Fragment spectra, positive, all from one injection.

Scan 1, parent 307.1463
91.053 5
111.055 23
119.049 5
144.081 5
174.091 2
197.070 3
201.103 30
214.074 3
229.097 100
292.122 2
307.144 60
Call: [M+H]+ of C19H18N2O2; best candidate, uncertain: COc1nc(Cc2ccccc2)c(=O)[nH]c1Cc1ccccc1. Class: Diazines. Observed at 7.5 min.
Candidates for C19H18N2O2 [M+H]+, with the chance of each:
  COc1nc(Cc2ccccc2)c(=O)[nH]c1Cc1ccccc1 (0.54)
  none of these (0.46)
Peaks:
  307.144: C19H19N2O2+ (precursor)
  229.097: C13H13N2O2+ loss of C6H6
  201.103: C12H13N2O+
  144.081: C10H10N+
  119.049: C8H7O+
  111.055: C5H7N2O+
  91.053: C7H7+

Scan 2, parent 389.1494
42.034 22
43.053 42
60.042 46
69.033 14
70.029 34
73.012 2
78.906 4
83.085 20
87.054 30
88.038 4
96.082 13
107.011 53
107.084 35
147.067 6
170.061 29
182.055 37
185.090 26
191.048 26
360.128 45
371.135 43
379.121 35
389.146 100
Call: C21H22N2NaO4+; most likely C21H22N2O4 as [M+Na]+. No structure assigned. This ion alone may not settle the call. Observed at 7.5 min.
Peaks:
  389.146: C21H22N2NaO4+ (precursor)
  371.135: C21H20N2NaO3+ loss of H2O
  170.061: C11H8NO+
  147.067: C9H9NO+•
  107.011: C4H4NaO2+
  87.054: C3H7N2O+
  83.085: C6H11+
  70.029: C3H4NO+
  69.033: C4H5O+
  42.034: C2H4N+

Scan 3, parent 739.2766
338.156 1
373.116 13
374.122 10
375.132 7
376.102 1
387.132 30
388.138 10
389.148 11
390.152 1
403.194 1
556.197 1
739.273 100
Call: Tentative formulas, best first: C40H44NaO12+ 0.11. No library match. Observed at 7.5 min.

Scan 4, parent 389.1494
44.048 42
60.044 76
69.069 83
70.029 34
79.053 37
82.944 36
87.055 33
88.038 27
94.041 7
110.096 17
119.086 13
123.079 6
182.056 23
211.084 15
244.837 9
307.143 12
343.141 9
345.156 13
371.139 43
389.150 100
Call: Losses from the precursor: CO2 to 345.156, CH2O2 to 343.141. Tentative formulas, best first: C16H18FN8O3+ 0.72; C23H21N2O4+ 0.20. Top candidate: [M+H]+ of C16H17FN8O3. Under C16H18FN8O3+: main product ions: 371.139 C16H16FN8O2+, 345.156 C15H18FN8O+, 343.141 C15H16FN8O+, 182.056 C7H8N3O3+, 110.096 C7H12N+, 87.055 C3H7N2O+, 79.053 C6H7+, 70.029 C3H4NO+, 69.069 C5H9+, 60.044 C2H6NO+. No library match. Observed at 7.5 min.

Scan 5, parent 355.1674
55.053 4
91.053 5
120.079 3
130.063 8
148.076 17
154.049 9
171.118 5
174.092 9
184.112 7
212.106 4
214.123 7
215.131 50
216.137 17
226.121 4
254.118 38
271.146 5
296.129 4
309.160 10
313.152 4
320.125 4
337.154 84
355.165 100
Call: [M+H]+ of C20H22N2O4; best candidate, uncertain: Asperorydine H, CNc1cccc2c1C(=O)C1C3C(O)=C(C(C)=O)C(=O)N3C(C)(C)C1C2. Observed at 7.6 min.
Candidates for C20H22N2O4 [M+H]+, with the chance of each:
  Asperorydine H, CNc1cccc2c1C(=O)C1C3C(O)=C(C(C)=O)C(=O)N3C(C)(C)C1C2 (0.63)
  none of these (0.37)
Peaks:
  355.165: C20H23N2O4+ (precursor)
  337.154: C20H21N2O3+ loss of H2O
  320.125: C20H18NO3+ loss of H2O + NH3
  313.152: C18H21N2O3+ loss of C2H2O
  309.160: C19H21N2O2+ loss of CH2O2
  296.129: C18H18NO3+ loss of C2H5NO
  254.118: C16H16NO2+
  226.121: C15H16NO+
  215.131: C14H17NO+•
  214.123: C14H16NO+
  212.106: C14H14NO+
  184.112: C13H14N+
  174.092: C11H12NO+
  171.118: C13H15+
  154.049: C7H8NO3+
  148.076: C9H10NO+
  120.079: C8H10N+
  91.053: C7H7+
  55.053: C4H7+

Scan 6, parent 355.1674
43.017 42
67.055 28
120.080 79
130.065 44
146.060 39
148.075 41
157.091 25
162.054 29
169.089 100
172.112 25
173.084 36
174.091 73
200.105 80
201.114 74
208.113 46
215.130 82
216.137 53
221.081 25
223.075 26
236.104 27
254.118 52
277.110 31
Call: Best ion formula, uncertain: C20H23N2O4+. Observed at 7.6 min.
Peaks:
  277.110: C18H15NO2+•
  254.118: C16H16NO2+
  236.104: C13H16O4+•
  223.075: C15H11O2+
  221.081: C12H13O4+
  216.137: C14H18NO+
  215.130: C14H17NO+•
  208.113: C15H14N+
  201.114: C13H15NO+•
  200.105: C13H14NO+
  174.091: C11H12NO+
  173.084: C11H11NO+•
  172.112: C12H14N+
  169.089: C12H11N+•
  162.054: C9H8NO2+
  148.075: C9H10NO+
  146.060: C9H8NO+
  130.065: C9H8N+
  120.080: C8H10N+
  67.055: C5H7+
  43.017: C2H3O+

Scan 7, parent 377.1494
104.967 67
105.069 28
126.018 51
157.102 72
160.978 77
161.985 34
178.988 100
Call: The ion is C20H22N2NaO4+. This ion alone may not settle the call. Some main peaks are unassigned, so the spectrum may be mixed. Observed at 7.6 min.

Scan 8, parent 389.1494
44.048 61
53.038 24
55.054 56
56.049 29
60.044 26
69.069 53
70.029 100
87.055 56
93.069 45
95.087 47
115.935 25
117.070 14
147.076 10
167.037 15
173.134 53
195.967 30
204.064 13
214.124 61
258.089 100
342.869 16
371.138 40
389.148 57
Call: C21H22N2NaO4+; most likely C21H22N2O4 as [M+Na]+. No structure assigned. This ion alone may not settle the call. Observed at 7.6 min.
Peaks:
  389.148: C21H22N2NaO4+ (precursor)
  214.124: C14H16NO+
  204.064: C11H10NO3+
  147.076: C5H11N2O3+
  117.070: C9H9+
  93.069: C7H9+
  87.055: C3H7N2O+
  70.029: C3H4NO+
  69.069: C5H9+
  60.044: C2H6NO+
  56.049: C3H6N+
  55.054: C4H7+
  53.038: C4H5+

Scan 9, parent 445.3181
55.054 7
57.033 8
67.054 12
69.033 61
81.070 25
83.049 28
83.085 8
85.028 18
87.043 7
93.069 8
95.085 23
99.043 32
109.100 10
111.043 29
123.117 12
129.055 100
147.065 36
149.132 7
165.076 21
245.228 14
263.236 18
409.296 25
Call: Tentatively the lipid FA 18:2 ester of mannitol (C24H44O7, [M+H]+). Observed at 7.7 min.
Peaks:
  409.296: C24H41O5+ loss of 2 H2O
  263.236: C18H31O+
  165.076: C6H13O5+
  149.132: C11H17+
  147.065: C6H11O4+
  129.055: C6H9O3+
  123.117: C9H15+
  111.043: C6H7O2+
  109.100: C8H13+
  99.043: C5H7O2+
  95.085: C7H11+
  93.069: C7H9+
  87.043: C4H7O2+
  85.028: C4H5O2+
  83.085: C6H11+
  83.049: C5H7O+
  81.070: C6H9+
  69.033: C4H5O+
  67.054: C5H7+
  57.033: C3H5O+
  55.054: C4H7+

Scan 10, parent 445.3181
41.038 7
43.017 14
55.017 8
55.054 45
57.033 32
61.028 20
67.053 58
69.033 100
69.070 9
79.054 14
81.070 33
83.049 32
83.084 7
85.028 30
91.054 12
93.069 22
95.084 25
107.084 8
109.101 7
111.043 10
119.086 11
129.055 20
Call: Tentatively the lipid FA 18:2 ester of mannitol (C24H44O7, [M+H]+). Observed at 7.7 min.
Peaks:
  129.055: C6H9O3+
  119.086: C9H11+
  111.043: C6H7O2+
  109.101: C8H13+
  95.084: C7H11+
  93.069: C7H9+
  91.054: C7H7+
  85.028: C4H5O2+
  83.084: C6H11+
  83.049: C5H7O+
  81.070: C6H9+
  79.054: C6H7+
  69.070: C5H9+
  69.033: C4H5O+
  67.053: C5H7+
  61.028: C2H5O2+
  57.033: C3H5O+
  55.054: C4H7+
  55.017: C3H3O+
  43.017: C2H3O+
  41.038: C3H5+

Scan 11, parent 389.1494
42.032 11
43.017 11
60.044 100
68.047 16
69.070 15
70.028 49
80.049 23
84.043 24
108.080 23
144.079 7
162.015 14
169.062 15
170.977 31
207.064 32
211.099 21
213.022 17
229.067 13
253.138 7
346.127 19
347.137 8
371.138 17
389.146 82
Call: Best ion formula, uncertain: C21H22N2NaO4+. This ion alone may not settle the call. Observed at 7.7 min.
Peaks:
  389.146: C21H22N2NaO4+ (precursor)
  346.127: C19H19N2NaO3+•
  211.099: C14H13NO+•
  207.064: C11H11O4+
  169.062: C10H10NaO+
  162.015: C6H5NNaO3+
  144.079: C8H11NNa+
  108.080: C7H10N+
  84.043: C4H6NO+
  80.049: C5H6N+
  70.028: C3H4NO+
  69.070: C5H9+
  68.047: C2H7NNa+
  60.044: C2H6NO+
  43.017: C2H3O+

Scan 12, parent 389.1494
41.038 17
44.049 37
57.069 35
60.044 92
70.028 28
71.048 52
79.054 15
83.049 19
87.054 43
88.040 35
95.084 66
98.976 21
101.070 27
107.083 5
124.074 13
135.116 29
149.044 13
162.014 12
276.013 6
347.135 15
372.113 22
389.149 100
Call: C21H22N2NaO4+; most likely C21H22N2O4 as [M+Na]+. No structure assigned. This ion alone may not settle the call. Observed at 7.7 min.
Peaks:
  389.149: C21H22N2NaO4+ (precursor)
  347.135: C19H20N2NaO3+ loss of C2H2O
  135.116: C10H15+
  124.074: C7H10NO+
  101.070: C4H9N2O+
  88.040: C3H6NO2+
  87.054: C3H7N2O+
  83.049: C5H7O+
  79.054: C6H7+
  70.028: C3H4NO+
  60.044: C2H6NO+
  57.069: C4H9+
  44.049: C2H6N+
  41.038: C3H5+

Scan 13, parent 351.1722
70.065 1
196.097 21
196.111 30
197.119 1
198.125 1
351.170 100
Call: C21H23N2O3+; most likely C21H22N2O3 as [M+H]+. No structure assigned. Observed at 7.7 min.
Peaks:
  351.170: C21H23N2O3+ (precursor)
  196.111: C14H14N+
  196.097: C10H14NO3+
  70.065: C4H8N+

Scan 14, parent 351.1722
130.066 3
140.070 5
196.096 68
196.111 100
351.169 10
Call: C21H23N2O3+; most likely C21H22N2O3 as [M+H]+. No structure assigned. Observed at 7.7 min.
Peaks:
  351.169: C21H23N2O3+ (precursor)
  196.111: C14H14N+
  196.096: C10H14NO3+
  140.070: C7H10NO2+

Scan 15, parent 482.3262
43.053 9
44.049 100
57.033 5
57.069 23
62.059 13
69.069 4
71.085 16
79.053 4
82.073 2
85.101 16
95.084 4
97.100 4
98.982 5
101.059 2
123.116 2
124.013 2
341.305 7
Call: Probably LPE 18:0, C23H48NO7P, as [M+H]+. Observed at 7.8 min.
Peaks:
  341.305: C21H41O3+
  85.101: C6H13+
  71.085: C5H11+
  69.069: C5H9+
  62.059: C2H8NO+
  57.069: C4H9+
  57.033: C3H5O+
  44.049: C2H6N+
  43.053: C3H7+

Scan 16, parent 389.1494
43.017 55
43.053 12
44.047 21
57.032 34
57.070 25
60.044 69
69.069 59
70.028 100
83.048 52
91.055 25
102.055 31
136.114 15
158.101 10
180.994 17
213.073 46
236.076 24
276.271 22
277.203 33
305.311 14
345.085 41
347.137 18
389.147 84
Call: C21H22N2NaO4+; most likely C21H22N2O4 as [M+Na]+. No structure assigned. This ion alone may not settle the call. Observed at 7.8 min.
Peaks:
  389.147: C21H22N2NaO4+ (precursor)
  345.085: C18H14N2NaO4+ loss of C3H8
  236.076: C9H13N2NaO4+•
  102.055: C4H8NO2+
  91.055: C7H7+
  83.048: C5H7O+
  70.028: C3H4NO+
  69.069: C5H9+
  60.044: C2H6NO+
  57.070: C4H9+
  57.032: C3H5O+
  43.053: C3H7+
  43.017: C2H3O+

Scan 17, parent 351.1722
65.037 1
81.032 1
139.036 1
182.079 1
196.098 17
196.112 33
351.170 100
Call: C21H23N2O3+; most likely C21H22N2O3 as [M+H]+. No structure assigned. Observed at 7.8 min.
Peaks:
  351.170: C21H23N2O3+ (precursor)
  196.112: C14H14N+
  196.098: C10H14NO3+

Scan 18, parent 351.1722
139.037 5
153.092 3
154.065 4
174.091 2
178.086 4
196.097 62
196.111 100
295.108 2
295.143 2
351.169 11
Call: C21H23N2O3+; most likely C21H22N2O3 as [M+H]+. No structure assigned. Observed at 7.8 min.
Peaks:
  351.169: C21H23N2O3+ (precursor)
  196.111: C14H14N+
  196.097: C10H14NO3+
  154.065: C11H8N+

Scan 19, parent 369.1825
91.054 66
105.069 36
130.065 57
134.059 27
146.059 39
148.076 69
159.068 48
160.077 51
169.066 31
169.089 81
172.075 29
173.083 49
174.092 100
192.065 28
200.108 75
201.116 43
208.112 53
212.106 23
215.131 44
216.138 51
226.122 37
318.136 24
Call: C21H25N2O4+; most likely C21H24N2O4 as [M+H]+. No structure assigned. Observed at 7.8 min.
Peaks:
  318.136: C20H18N2O2+•
  226.122: C15H16NO+
  216.138: C14H18NO+
  215.131: C14H17NO+•
  212.106: C14H14NO+
  208.112: C15H14N+
  192.065: C10H10NO3+
  174.092: C11H12NO+
  173.083: C11H11NO+•
  172.075: C11H10NO+
  169.089: C12H11N+•
  159.068: C10H9NO+•
  148.076: C9H10NO+
  146.059: C9H8NO+
  134.059: C8H8NO+
  130.065: C9H8N+
  105.069: C8H9+
  91.054: C7H7+

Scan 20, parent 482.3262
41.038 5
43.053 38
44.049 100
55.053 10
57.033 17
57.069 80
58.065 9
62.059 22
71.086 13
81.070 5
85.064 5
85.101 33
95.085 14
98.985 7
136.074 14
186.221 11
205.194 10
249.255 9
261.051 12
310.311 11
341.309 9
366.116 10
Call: Probably LPE 18:0, C23H48NO7P, as [M+H]+. Observed at 7.8 min.
Peaks:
  310.311: C20H40NO+
  205.194: C15H25+
  186.221: C12H28N+
  98.985: H4O4P+
  95.085: C7H11+
  85.101: C6H13+
  85.064: C5H9O+
  81.070: C6H9+
  71.086: C5H11+
  62.059: C2H8NO+
  58.065: C3H8N+
  57.069: C4H9+
  57.033: C3H5O+
  55.053: C4H7+
  44.049: C2H6N+
  43.053: C3H7+
  41.038: C3H5+

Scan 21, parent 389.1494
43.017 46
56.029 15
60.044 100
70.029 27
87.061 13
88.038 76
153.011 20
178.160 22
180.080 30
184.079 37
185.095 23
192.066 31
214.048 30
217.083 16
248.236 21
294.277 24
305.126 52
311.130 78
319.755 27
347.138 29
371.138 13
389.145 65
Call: Best ion formula, uncertain: C21H22N2NaO4+. This ion alone may not settle the call. Observed at 7.8 min.
Peaks:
  389.145: C21H22N2NaO4+ (precursor)
  371.138: C21H20N2NaO3+ loss of H2O
  217.083: C11H14NaO3+
  214.048: C10H9NNaO3+
  192.066: C10H10NO3+
  185.095: C13H13O+
  180.080: C13H10N+
  70.029: C3H4NO+
  60.044: C2H6NO+
  43.017: C2H3O+

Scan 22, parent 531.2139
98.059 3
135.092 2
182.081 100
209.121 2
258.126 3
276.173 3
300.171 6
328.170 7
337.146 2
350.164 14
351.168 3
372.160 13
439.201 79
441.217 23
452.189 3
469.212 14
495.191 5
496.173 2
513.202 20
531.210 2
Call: Tentative formulas, best first: C22H35N4O9S+ 0.16; C30H31N2O7+ 0.15. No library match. Observed at 7.9 min.

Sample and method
Organisms in the study include: Aspergillus parvulus, Aspergillus christenseniae, Talaromyces islandicus, Penicillium cf. griseofulvum
Acquired on: 6545 Q-TOF LC/MS
Study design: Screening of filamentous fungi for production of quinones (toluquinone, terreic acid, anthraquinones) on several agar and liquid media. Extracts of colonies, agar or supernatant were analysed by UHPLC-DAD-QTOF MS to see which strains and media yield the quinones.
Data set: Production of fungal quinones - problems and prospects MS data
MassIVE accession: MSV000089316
